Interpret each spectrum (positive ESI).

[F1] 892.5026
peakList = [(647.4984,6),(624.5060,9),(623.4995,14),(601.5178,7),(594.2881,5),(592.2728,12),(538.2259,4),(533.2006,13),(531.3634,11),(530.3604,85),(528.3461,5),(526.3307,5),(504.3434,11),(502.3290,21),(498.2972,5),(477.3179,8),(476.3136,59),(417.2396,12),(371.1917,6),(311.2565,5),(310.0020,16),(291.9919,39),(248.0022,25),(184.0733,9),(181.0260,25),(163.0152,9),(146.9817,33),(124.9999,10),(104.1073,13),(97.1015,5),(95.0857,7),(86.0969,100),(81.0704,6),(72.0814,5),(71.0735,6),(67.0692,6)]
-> Small ions: 104.1073 C5H14NO+, 95.0857 C7H11+, 86.0969 C5H12N+, 81.0704 C6H9+. No formula scored well. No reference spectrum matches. RT = 4057 s

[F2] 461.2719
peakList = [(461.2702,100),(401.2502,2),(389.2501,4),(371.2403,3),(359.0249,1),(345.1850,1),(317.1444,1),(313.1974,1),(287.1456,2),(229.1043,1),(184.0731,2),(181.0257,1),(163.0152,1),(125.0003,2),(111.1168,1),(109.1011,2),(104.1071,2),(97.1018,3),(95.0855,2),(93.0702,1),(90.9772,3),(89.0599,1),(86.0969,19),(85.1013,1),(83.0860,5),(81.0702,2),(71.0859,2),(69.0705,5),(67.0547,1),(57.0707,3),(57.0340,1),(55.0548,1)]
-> Small ions: 109.1011 C8H13+, 104.1071 C5H14NO+, 97.1018 C7H13+, 95.0855 C7H11+, 86.0969 C5H12N+, 85.1013 C6H13+, 83.0860 C6H11+, 81.0702 C6H9+, 71.0859 C5H11+, 69.0705 C5H9+, 67.0547 C5H7+, 57.0340 C3H5O+. No formula scored well. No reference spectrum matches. RT = 4058 s

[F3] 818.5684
peakList = [(647.5029,7),(636.5043,9),(635.5001,48),(623.5000,6),(613.5193,10),(537.1979,3),(532.3685,5),(531.3632,16,"C32H52O4P+"),(530.3604,24,"C26H54NNaO6P+"),(504.3449,5),(502.3293,7),(477.3161,8),(476.3137,20),(417.2398,4,"C19H39NaO6P+"),(184.0734,22),(181.0259,14),(163.0154,7),(146.9817,100,"C2H5NaO4P+"),(124.9999,11),(121.1013,4),(109.1015,5,"C8H13+"),(104.1073,8,"C5H14NO+"),(97.1014,5,"C7H13+"),(95.0859,10,"C7H11+"),(93.0704,4),(87.1001,4),(86.0969,87,"C5H12N+"),(83.0860,5,"C6H11+"),(81.0705,8,"C6H9+"),(71.0863,3),(71.0735,6),(69.0705,6,"C5H9+"),(67.0549,4,"C5H7+"),(59.0499,4,"C3H7O+"),(57.0707,4,"C4H9+"),(57.0342,3)]
-> Ion C45H82NNaO8P+, likely [M+Na]+ of C45H82NO8P; structure open. This scan alone may not settle the call. RT = 4055 s

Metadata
Organism: Vulcanidas insolatus
Mass spectrometer: Q Exactive
Preparation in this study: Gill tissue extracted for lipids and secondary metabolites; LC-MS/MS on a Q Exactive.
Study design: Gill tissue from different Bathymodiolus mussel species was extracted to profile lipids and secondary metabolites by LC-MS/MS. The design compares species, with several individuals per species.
This injection: material: gill tissue
Data set: Bathymodiolus comp
